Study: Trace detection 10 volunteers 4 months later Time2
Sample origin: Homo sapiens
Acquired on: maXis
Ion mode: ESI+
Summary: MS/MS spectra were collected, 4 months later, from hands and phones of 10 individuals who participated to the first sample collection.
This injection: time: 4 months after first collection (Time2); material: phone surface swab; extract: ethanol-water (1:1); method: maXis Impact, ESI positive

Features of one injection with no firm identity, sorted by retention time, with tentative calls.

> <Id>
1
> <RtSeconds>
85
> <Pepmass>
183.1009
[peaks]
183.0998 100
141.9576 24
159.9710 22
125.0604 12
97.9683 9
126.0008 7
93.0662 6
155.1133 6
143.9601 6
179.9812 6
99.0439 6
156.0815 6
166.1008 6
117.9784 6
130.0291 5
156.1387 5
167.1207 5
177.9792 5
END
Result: Tentative composition C10H15O3+. This spectrum alone may not be enough to confirm it.

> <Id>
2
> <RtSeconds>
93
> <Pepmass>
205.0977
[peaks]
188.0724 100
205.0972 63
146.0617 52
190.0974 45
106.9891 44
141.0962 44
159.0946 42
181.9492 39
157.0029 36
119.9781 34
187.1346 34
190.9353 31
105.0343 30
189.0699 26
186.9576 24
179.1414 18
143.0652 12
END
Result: Tentative composition C11H13N2O2+. Much of the strong signal is not assigned to this ion.

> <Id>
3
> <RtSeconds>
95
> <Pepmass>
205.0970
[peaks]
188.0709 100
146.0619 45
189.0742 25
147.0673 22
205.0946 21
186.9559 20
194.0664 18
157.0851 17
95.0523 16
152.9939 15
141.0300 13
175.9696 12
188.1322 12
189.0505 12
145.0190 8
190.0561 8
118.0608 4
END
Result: The ion is C11H13N2O2+. Much of the strong signal is not assigned to this ion.

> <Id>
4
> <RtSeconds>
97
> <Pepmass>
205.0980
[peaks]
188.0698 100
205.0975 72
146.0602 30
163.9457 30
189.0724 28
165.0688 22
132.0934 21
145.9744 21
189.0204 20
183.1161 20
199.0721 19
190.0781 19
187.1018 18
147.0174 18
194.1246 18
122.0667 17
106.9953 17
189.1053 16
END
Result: C11H13N2O2+; most likely C11H12N2O2 as [M+H]+. No structure assigned. Much of the strong signal is not assigned to this ion.

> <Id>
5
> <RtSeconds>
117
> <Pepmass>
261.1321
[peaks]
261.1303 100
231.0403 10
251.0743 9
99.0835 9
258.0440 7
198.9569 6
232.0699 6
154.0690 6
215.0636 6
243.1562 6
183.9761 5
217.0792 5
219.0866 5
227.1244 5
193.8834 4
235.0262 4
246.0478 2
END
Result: Tentative composition C10H22NaO6+. This ion alone may not settle the call.

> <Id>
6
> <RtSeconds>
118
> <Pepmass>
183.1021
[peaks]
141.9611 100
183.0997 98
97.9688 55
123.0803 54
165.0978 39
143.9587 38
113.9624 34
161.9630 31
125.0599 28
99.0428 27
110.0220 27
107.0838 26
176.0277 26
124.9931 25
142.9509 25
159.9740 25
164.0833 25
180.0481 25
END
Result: Tentative composition C10H15O3+. Much of the strong signal is not assigned to this ion.

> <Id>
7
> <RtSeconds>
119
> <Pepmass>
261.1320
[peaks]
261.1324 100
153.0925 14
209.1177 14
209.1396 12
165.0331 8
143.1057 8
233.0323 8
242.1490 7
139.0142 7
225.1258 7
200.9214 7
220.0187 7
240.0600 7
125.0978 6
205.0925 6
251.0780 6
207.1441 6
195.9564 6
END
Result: Tentative composition C10H22NaO6+. This ion alone may not settle the call.

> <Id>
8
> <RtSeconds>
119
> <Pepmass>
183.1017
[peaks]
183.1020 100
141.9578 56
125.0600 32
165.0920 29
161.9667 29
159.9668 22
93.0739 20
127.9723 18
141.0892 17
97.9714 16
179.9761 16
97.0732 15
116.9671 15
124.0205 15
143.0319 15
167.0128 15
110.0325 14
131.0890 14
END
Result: Tentative composition C10H15O3+. Much of the strong signal is not assigned to this ion.

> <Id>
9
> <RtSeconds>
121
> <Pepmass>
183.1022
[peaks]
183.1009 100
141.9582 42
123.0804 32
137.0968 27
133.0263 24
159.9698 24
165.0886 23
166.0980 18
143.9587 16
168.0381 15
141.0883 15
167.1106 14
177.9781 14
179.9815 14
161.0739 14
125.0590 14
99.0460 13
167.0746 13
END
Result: Tentative composition C10H15O3+. Much of the strong signal is not assigned to this ion.

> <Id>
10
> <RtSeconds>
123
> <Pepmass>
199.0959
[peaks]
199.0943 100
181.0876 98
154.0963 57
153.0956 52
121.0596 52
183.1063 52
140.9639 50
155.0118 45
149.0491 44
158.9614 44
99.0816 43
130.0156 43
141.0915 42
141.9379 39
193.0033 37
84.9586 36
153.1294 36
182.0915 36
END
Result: Tentative composition C10H15O4+. A better scan would help confirm this. Much of the strong signal is not assigned to this ion.

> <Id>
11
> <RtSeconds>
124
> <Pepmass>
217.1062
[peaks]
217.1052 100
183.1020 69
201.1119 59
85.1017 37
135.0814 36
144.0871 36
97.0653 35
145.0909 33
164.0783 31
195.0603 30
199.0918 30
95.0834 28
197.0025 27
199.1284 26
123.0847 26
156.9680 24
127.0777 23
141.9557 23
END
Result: Tentative composition C10H17O5+. This ion alone may not settle the call.

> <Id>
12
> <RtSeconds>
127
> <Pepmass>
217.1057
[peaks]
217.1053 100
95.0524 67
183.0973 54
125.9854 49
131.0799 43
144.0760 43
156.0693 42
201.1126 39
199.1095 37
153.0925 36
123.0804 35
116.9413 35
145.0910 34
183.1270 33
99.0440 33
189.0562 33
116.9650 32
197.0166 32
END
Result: Tentative composition C10H17O5+. This ion alone may not settle the call. Much of the strong signal is not assigned to this ion.

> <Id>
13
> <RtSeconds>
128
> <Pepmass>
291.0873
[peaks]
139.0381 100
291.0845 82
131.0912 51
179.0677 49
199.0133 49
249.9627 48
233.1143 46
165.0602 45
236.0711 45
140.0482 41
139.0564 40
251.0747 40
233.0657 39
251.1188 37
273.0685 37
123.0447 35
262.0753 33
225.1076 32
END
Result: Tentative composition C15H15O6+. Much of the strong signal is not assigned to this ion.

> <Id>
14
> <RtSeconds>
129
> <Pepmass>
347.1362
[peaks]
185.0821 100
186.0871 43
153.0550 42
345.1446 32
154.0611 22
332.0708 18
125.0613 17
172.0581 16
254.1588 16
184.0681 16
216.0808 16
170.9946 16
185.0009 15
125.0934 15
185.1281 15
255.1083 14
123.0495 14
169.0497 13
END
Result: C15H23O9+; most likely C15H22O9 as [M+H]+. No structure assigned.

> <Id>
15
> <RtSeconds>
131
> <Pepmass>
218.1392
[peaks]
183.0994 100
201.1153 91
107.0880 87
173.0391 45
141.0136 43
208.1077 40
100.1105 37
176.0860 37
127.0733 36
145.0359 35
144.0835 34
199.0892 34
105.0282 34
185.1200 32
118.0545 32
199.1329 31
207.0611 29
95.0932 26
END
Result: Tentative composition C10H20NO4+. Much of the strong signal is not assigned to this ion.

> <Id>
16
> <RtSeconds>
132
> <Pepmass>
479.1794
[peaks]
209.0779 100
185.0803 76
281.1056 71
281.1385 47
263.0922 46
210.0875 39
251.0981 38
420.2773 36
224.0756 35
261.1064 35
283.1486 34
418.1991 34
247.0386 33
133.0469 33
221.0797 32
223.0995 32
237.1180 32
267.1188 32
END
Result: Tentative composition C20H31O13+.

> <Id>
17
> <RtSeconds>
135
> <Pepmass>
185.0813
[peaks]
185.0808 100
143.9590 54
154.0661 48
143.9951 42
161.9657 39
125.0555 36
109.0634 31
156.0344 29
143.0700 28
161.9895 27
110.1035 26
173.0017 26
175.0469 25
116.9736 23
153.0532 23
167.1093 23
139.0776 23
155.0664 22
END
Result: Tentative composition C9H13O4+. Much of the strong signal is not assigned to this ion.

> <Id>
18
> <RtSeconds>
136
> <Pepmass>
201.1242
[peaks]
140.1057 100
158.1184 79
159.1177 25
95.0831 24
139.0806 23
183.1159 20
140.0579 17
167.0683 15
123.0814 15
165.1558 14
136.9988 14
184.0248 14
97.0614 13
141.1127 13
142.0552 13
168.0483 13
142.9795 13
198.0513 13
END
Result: The ion is C9H17N2O3+. A better scan would help confirm this.

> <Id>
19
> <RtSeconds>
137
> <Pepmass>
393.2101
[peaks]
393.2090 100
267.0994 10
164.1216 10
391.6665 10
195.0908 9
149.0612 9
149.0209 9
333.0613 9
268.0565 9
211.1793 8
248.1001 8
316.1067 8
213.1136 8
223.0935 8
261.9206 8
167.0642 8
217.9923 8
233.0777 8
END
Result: Tentative composition C16H34NaO9+. This ion alone may not settle the call.

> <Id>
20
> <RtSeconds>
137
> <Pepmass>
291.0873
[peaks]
139.0388 100 C7H7O3+ (C8H8O3 lost)
123.0435 61 C7H7O2+ (C8H8O4 lost)
291.0882 45 precursor
207.0626 22 C11H11O4+ (C4H4O2 lost)
140.0400 17
165.0561 15 C9H9O3+ (C6H6O3 lost)
179.0720 12 C10H11O3+ (C5H4O3 lost)
289.1262 12
161.0601 10 C10H9O2+ (C5H6O4 lost)
267.0115 9
193.1332 9
163.0429 8
171.0621 8
124.0465 8
120.0478 8
137.0267 8
267.0473 8
183.0945 8
END
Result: Tentatively epicatechin, Oc1cc(O)c2c(c1)OC(c1ccc(O)c(O)c1)C(O)C2 or a related isomer (C15H14O6, [M+H]+). Class: Flavonoids.
Candidates for C15H14O6 [M+H]+, with the chance of each: epicatechin, Oc1cc(O)c2c(c1)OC(c1ccc(O)c(O)c1)C(O)C2 32%; 2-(2,3-dihydroxyphenyl)-3,4-dihydro-2H-chromene-3,5,7-triol, Oc1cc(O)c2c(c1)OC(c1cccc(O)c1O)C(O)C2 5%; other 63%

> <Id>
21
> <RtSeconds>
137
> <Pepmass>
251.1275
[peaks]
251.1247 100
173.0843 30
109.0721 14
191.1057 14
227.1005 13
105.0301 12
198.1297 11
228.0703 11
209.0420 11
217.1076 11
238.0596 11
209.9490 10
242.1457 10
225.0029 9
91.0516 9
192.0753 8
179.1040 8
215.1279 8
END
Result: The ion is C14H19O4+. May be an in-source fragment. Much of the strong signal is not assigned to this ion.

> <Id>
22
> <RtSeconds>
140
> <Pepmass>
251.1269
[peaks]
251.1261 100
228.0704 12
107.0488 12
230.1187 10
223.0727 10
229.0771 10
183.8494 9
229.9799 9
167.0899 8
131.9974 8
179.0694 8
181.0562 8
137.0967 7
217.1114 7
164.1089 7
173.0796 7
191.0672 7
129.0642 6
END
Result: The ion is C14H19O4+. May be an in-source fragment.

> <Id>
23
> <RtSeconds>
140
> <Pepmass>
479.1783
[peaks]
185.0811 100 C9H13O4+
227.0903 55 C11H15O5+
194.0580 45
209.0821 41 C11H13O4+
281.0997 35 C14H17O6+ (C6H14O7 lost)
167.0690 35 C9H11O3+
133.0511 30 C5H9O4+
197.0822 28 C10H13O4+
170.0554 27
221.0810 26 C12H13O4+
171.0544 24
251.0916 21 C13H15O5+
257.0934 20 C19H13O+
263.0901 20 C14H15O5+
311.1165 20
249.0698 20
223.0995 19
317.1242 18 C14H21O8+ (C6H10O5 lost)
END
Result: [M+H]+ of C20H30O13; probably Kelampayoside A, COc1cc(OC2OC(COC3OCC(O)(CO)C3O)C(O)C(O)C2O)cc(OC)c1OC or a near isomer. Class: Organooxygen compounds.
Candidates for C20H30O13 [M+H]+, with the chance of each: Kelampayoside A, COc1cc(OC2OC(COC3OCC(O)(CO)C3O)C(O)C(O)C2O)cc(OC)c1OC 22%; COc1cc(OC2OC(COC3OCC(O)C(O)C3O)C(O)C(O)C2O)cc(OC)c1OC 3%; other 75%

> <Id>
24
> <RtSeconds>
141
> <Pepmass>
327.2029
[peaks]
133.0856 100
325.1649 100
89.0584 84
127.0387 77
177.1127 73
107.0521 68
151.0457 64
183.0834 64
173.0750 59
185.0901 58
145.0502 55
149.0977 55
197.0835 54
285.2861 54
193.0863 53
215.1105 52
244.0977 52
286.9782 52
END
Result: [M+H]+ of C14H30O8; best candidate, uncertain: heptaethylene glycol, OCCOCCOCCOCCOCCOCCOCCO. Much of the strong signal is not assigned to this ion.

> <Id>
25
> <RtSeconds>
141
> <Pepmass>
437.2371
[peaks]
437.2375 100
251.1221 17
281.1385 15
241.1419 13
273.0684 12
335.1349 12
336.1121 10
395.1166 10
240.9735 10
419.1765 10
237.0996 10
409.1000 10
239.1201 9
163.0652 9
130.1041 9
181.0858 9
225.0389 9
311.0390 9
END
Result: Tentative composition C18H38NaO10+. This ion alone may not settle the call.
